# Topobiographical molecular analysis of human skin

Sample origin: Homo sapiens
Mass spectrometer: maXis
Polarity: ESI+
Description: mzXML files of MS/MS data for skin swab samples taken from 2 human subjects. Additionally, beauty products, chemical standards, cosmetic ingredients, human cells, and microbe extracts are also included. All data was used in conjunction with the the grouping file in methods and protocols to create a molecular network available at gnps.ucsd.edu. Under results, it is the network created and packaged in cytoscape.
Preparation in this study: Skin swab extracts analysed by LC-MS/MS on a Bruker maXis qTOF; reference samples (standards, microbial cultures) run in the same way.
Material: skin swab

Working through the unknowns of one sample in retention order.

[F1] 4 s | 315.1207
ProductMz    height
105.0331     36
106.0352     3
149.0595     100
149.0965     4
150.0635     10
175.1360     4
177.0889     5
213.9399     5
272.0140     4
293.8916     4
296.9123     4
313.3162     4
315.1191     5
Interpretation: [M+H]+ of C18H18O5, probably Diethylene glycol dibenzoate, O=C(OCCOCCOC(=O)c1ccccc1)c1ccccc1. A better scan would help confirm this. Estimated probability 0.75.
Peak assignments: 315.1191 precursor | 177.0889 C11H13O2+ | 149.0965 C10H13O+ | 149.0595 C9H9O2+ (piece *CCOC(=O)c1ccccc1) | 105.0331 C7H5O+ benzoyl
Structure candidates for C18H18O5 [M+H]+, most likely first: Diethylene glycol dibenzoate, O=C(OCCOCCOC(=O)c1ccccc1)c1ccccc1, p=0.75 | not listed, p=0.25

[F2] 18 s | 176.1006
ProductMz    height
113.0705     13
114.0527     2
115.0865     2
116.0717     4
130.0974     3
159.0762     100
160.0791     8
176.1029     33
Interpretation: [M+H]+ of C6H13N3O3, probably Citrulline, NC(=O)NCCCC(N)C(=O)O. Estimated probability 0.90.
Peak assignments: 176.1029 precursor | 159.0762 C6H11N2O3+ (NH3 lost) | 116.0717 C5H10NO2+ (piece *CCCC(N)C(=O)O) | 113.0705 C5H9N2O+ (CH5NO2 lost)
Structure candidates for C6H13N3O3 [M+H]+, most likely first: Citrulline, NC(=O)NCCCC(N)C(=O)O, p=0.90 | not listed, p=0.10

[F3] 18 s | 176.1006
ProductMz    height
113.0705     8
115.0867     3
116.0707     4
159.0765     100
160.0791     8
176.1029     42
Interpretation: [M+H]+ of C6H13N3O3, probably Citrulline, NC(=O)NCCCC(N)C(=O)O. Class: Carboxylic acids and derivatives. Estimated probability 0.90.
Peak assignments: 176.1029 precursor | 159.0765 C6H11N2O3+ (NH3 lost) | 113.0705 C5H9N2O+ (CH5NO2 lost)
Structure candidates for C6H13N3O3 [M+H]+, most likely first: Citrulline, NC(=O)NCCCC(N)C(=O)O, p=0.90 | not listed, p=0.10

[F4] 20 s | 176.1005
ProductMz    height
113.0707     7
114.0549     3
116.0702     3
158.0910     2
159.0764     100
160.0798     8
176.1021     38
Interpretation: [M+H]+ of C6H13N3O3, probably Citrulline, NC(=O)NCCCC(N)C(=O)O. Estimated probability 0.90.
Peak assignments: 176.1021 precursor | 159.0764 C6H11N2O3+ (NH3 lost) | 113.0707 C5H9N2O+ (CH5NO2 lost)
Structure candidates for C6H13N3O3 [M+H]+, most likely first: Citrulline, NC(=O)NCCCC(N)C(=O)O, p=0.90 | not listed, p=0.10

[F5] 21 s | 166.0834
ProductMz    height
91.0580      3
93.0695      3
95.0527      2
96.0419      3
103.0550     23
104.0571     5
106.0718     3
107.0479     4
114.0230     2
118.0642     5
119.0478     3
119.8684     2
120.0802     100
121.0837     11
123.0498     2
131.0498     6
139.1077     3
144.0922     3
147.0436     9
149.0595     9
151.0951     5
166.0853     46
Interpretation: [M+H]+ of C9H11NO2, probably Phenylalanine, NC(Cc1ccccc1)C(=O)O. Estimated probability 0.88.
Peak assignments: 166.0853 precursor | 149.0595 C9H9O2+ (NH3 lost) | 131.0498 C9H7O+ (H2O + NH3 lost) | 120.0802 C8H10N+ phenylalanine immonium | 118.0642 C8H8N+ (CH4O2 lost) | 107.0479 C7H7O+ (C2H5NO lost) | 103.0550 C8H7+ (CH5NO2 lost)
Structure candidates for C9H11NO2 [M+H]+, most likely first: Phenylalanine, NC(Cc1ccccc1)C(=O)O, p=0.88 | not listed, p=0.12

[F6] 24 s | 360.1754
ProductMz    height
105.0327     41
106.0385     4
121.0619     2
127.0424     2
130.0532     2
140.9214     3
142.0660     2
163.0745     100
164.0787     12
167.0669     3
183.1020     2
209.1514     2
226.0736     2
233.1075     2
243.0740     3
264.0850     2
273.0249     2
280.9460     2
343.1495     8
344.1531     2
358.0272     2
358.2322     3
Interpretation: [M+NH4]+ of C20H22O5; probably Di(propylene glycol) dibenzoate, CC(COCC(C)OC(=O)c1ccccc1)OC(=O)c1ccccc1 or a near isomer. Class: Benzene and substituted derivatives. Estimated probability 0.80.
Peak assignments: 343.1495 C20H23O5+ (NH3 lost) | 163.0745 C10H11O2+ | 105.0327 C7H5O+
Structure candidates for C20H22O5 [M+NH4]+, most likely first: Di(propylene glycol) dibenzoate, CC(COCC(C)OC(=O)c1ccccc1)OC(=O)c1ccccc1, p=0.30 | 2-(2-benzoyloxypropoxy)propyl benzoate, CC(COC(=O)c1ccccc1)OCC(C)OC(=O)c1ccccc1, p=0.14 | 2-(1-benzoyloxypropan-2-yloxy)propyl benzoate, CC(COC(=O)c1ccccc1)OC(C)COC(=O)c1ccccc1, p=0.06 | 3-(3-benzoyloxypropoxy)propyl benzoate, O=C(OCCCOCCCOC(=O)c1ccccc1)c1ccccc1, p=0.04 | not listed, p=0.46

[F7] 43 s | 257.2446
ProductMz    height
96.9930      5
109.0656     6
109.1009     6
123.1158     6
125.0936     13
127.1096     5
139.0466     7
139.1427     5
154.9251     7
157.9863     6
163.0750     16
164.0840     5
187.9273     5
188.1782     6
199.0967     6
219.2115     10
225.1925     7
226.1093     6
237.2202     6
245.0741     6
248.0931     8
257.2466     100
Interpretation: Tentative composition C16H33O2+. A better scan would help confirm this.

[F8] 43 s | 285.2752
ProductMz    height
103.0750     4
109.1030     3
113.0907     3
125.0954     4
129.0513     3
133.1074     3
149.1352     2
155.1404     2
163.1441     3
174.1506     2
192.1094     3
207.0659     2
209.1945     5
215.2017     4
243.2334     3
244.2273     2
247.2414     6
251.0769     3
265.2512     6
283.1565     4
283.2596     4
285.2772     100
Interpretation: Tentative composition C18H37O2+. A better scan would help confirm this.
